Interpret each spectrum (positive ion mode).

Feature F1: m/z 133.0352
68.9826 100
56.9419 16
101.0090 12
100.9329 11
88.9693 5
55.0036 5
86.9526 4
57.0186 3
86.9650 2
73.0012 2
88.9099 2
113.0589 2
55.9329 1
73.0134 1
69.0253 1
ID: Reads as magnesium adduct ion (MgC3H9O4+). Confidence 0.74. RT = 327 s

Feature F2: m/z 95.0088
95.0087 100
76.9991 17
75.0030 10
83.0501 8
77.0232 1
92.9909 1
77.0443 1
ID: Losses from the precursor: H2O to 76.9991, HF to 75.0030. RT = 327 s

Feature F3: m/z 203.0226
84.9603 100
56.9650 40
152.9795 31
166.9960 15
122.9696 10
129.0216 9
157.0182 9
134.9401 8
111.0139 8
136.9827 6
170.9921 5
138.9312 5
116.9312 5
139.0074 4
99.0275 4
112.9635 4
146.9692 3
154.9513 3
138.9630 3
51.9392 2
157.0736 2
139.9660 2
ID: Likely inorganic or metal-containing ion. Confidence 0.80. RT = 316 s

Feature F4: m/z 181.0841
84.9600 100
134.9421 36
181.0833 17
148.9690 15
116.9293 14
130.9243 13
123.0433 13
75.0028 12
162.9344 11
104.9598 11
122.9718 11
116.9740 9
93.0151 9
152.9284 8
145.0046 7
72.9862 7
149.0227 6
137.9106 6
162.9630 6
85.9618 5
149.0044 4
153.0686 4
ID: Ion formula probably C8H14NaO3+. The call may need more than this one scan. Some main peaks are unassigned, so the spectrum may be mixed. RT = 320 s

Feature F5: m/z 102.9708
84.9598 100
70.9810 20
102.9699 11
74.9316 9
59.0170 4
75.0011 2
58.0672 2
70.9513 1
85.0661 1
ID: Likely inorganic or metal-containing ion. Confidence 0.80. RT = 320 s

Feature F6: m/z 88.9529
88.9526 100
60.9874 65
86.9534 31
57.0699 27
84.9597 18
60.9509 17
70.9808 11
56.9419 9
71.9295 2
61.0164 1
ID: Likely inorganic or metal-containing ion. Confidence 0.80. RT = 328 s

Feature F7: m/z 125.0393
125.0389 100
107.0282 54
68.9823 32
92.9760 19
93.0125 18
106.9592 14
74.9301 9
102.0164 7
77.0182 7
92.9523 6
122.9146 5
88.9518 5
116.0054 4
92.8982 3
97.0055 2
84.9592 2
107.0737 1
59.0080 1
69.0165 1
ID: Reads as aluminium adduct ion (AlC2H10O4+). Confidence 0.79. RT = 317 s

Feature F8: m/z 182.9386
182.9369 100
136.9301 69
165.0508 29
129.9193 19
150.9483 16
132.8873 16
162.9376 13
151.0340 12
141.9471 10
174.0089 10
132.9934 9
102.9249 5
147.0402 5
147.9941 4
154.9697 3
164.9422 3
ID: Likely inorganic or metal-containing ion. Confidence 0.65. RT = 319 s

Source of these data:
Species: Mus musculus
Acquired on: 6545 Q-TOF LC/MS
Sample metadata: treatment: ARDS, LPS; material: bronchoalveolar lavage fluid; health: ARDS; extract: chloroform-methanol-water (1:3:1); latitude and longitude as deposited: 40.00 N, 83.02 W
Data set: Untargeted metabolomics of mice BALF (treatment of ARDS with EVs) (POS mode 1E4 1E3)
